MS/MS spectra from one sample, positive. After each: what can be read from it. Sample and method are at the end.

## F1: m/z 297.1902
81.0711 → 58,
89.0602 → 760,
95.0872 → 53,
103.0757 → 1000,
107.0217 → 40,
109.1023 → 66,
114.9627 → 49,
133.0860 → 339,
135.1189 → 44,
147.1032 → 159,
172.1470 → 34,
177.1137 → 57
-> Tentatively hexaethylene glycol monomethyl ether, COCCOCCOCCOCCOCCOCCO or a related isomer (C13H28O7, [M+H]+). Likely class: Organooxygen compounds. Estimated probability 0.52. Observed at 5 s.
Candidates for C13H28O7 [M+H]+, with the chance of each: 0.44 hexaethylene glycol monomethyl ether, COCCOCCOCCOCCOCCOCCO | 0.56 something else
Peak formulas, by exact mass: 177.1137 C8H17O4+ | 109.1023 C8H13+ | 103.0757 C5H11O2+ | 89.0602 C4H9O2+

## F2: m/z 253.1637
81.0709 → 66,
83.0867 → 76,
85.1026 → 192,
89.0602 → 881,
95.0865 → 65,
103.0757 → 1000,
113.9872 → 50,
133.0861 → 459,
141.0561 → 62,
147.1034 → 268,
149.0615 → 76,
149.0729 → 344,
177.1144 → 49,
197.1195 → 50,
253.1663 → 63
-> [M+H]+ of C11H24O6, probably 2,5,8,11,14-Pentaoxahexadecan-16-ol, COCCOCCOCCOCCOCCO. Likely class: Organooxygen compounds. Estimated probability 0.86. Observed at 5 s.
Candidates for C11H24O6 [M+H]+, with the chance of each: 0.86 2,5,8,11,14-Pentaoxahexadecan-16-ol, COCCOCCOCCOCCOCCO | 0.14 something else
Peak formulas, by exact mass: 253.1663 C11H25O6+ (precursor) | 103.0757 C5H11O2+ (piece *CCOCCOC) | 95.0865 C7H11+ | 89.0602 C4H9O2+ | 83.0867 C6H11+ | 81.0709 C6H9+

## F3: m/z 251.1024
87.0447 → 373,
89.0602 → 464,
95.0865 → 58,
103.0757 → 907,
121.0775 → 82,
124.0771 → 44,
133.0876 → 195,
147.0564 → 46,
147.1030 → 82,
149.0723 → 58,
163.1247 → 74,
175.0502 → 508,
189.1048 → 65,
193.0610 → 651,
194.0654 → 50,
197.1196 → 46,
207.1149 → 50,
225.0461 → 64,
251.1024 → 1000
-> Tentative composition C12H15N2O4+. The call may need more than this one scan. Estimated probability 0.63. Observed at 6 s.
Peak formulas, by exact mass: 251.1024 C12H15N2O4+ (precursor) | 193.0610 C9H9N2O3+ | 175.0502 C9H7N2O2+ | 149.0723 C8H9N2O+ | 147.0564 C8H7N2O+ | 103.0757 C5H11O2+ | 95.0865 C7H11+ | 89.0602 C4H9O2+ | 87.0447 C4H7O2+

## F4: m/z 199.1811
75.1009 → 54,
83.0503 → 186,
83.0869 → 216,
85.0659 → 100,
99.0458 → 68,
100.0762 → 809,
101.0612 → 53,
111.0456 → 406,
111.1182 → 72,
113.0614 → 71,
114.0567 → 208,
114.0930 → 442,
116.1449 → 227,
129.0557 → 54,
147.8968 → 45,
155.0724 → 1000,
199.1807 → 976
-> Tentative composition C11H23N2O+. This scan alone may not settle the call. Much of the strong signal is not assigned to this ion. Observed at 6 s.

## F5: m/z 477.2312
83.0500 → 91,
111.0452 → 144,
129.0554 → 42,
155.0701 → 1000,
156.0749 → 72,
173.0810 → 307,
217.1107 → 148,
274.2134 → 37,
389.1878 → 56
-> Likely formula C22H36O11 ([M+H]+, ion C22H37O11+). Estimated probability 0.77. Observed at 6 s.
Candidates for C22H36O11 [M+H]+, with the chance of each: 0.20 O=C1CCCCC(=O)OCCOCCOC(=O)CCCCC(=O)OCCOCCOCCO1 (in silico) | 0.80 something else
Peak formulas, by exact mass: 129.0554 C6H9O3+ | 111.0452 C6H7O2+ | 83.0500 C5H7O+

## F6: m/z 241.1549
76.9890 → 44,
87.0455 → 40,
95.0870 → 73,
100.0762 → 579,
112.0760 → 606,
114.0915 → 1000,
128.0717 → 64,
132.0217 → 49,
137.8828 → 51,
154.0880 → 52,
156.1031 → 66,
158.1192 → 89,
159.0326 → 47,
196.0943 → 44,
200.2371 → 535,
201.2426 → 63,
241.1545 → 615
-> Likely formula C12H20N2O3 ([M+H]+, ion C12H21N2O3+). Estimated probability 0.86. Observed at 7 s.
Peak formulas, by exact mass: 241.1545 C12H21N2O3+ (precursor) | 156.1031 C8H14NO2+ | 128.0717 C6H10NO2+ | 114.0915 C6H12NO+ | 112.0760 C6H10NO+ | 100.0762 C5H10NO+

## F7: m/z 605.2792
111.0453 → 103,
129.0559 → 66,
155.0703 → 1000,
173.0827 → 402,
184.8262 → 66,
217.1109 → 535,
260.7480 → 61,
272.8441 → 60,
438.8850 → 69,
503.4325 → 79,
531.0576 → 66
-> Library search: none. No confident formula. Low-mass fragments fit 129.0559 C6H9O3+, 111.0453 C6H7O2+. Observed at 7 s.

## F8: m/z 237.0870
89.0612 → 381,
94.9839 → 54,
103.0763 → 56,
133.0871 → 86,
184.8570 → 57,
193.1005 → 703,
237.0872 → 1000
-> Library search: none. No confident formula. Low-mass fragments fit 103.0763 C5H11O2+. Observed at 7 s.

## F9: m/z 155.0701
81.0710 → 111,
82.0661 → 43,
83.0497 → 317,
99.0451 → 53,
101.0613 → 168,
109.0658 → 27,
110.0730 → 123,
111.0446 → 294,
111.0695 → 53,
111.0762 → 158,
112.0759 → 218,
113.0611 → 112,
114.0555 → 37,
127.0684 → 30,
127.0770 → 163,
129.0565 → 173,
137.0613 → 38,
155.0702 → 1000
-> Composition C8H11O3+; not identified further. This scan alone may not settle the call. Observed at 8 s.

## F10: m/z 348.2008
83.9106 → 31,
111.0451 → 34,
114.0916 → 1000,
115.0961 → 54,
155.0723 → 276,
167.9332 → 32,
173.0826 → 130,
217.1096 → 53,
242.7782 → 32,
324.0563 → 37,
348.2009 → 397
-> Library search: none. Ranked ion formulas (unconfirmed): C16H30NO7+ (score 0.19, explains 54%). Observed at 8 s.

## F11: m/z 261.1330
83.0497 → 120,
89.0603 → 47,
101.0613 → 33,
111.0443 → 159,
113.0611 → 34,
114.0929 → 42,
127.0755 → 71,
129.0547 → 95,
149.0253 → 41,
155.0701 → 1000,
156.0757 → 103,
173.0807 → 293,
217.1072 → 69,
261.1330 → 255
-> Probably not a sample metabolite as such: magnesium adduct ion, MgC12H19N3O2+. Estimated probability 0.65. Observed at 9 s.

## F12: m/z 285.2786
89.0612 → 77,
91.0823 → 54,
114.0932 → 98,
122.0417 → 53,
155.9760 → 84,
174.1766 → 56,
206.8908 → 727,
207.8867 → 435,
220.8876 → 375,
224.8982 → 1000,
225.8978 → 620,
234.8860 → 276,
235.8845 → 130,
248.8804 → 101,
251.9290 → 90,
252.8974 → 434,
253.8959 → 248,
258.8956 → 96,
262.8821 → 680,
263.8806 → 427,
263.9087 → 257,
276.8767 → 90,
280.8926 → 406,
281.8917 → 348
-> Tentative composition C18H37O2+. This scan alone may not settle the call. Much of the strong signal is not assigned to this ion. Observed at 10 s.

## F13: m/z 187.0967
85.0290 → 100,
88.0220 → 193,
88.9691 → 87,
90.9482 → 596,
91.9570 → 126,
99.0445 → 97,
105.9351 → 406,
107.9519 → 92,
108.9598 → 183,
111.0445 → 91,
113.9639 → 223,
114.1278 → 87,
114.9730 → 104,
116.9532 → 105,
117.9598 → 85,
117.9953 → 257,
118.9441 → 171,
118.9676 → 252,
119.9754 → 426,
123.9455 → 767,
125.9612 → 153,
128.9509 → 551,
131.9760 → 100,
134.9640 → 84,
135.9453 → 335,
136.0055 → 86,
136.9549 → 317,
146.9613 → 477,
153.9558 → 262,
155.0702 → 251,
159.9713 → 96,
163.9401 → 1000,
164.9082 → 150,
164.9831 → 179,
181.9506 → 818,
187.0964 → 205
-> Reads as inorganic or metal-containing ion. This scan alone may not settle the call. Estimated probability 0.78. Observed at 10 s.

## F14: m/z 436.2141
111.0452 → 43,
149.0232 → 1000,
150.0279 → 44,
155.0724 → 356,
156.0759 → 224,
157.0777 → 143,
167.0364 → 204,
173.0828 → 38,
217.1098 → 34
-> Probably not a sample metabolite as such: magnesium adduct ion, MgC16H34N3O9+. This scan alone may not settle the call. Estimated probability 0.72. Observed at 10 s.

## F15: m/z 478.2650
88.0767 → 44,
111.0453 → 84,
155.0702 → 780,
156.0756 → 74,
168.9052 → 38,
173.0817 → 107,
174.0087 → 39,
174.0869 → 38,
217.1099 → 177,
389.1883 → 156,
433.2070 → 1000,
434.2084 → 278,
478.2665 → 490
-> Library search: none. No confident formula. Losses from the precursor: C2H7N to 433.2070. Low-mass fragments fit 111.0453 C6H7O2+. Observed at 12 s.

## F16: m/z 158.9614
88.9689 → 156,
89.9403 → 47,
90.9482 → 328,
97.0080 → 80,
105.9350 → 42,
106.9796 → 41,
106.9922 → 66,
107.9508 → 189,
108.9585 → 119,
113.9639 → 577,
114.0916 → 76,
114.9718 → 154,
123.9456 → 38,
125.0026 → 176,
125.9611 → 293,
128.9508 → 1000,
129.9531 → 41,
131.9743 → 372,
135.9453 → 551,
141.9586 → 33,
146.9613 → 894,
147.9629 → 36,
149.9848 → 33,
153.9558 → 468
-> Reads as inorganic or metal-containing ion. Estimated probability 0.80. Observed at 12 s.

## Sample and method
Sample origin: Homo sapiens
Mass spectrometer: Q Exactive
Study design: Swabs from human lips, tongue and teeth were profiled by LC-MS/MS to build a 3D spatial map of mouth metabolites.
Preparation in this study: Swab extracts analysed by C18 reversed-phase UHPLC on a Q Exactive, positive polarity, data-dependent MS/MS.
Method: C18 RP-UHPLC, Q Exactive, positive mode
Material: mouth swab
Study: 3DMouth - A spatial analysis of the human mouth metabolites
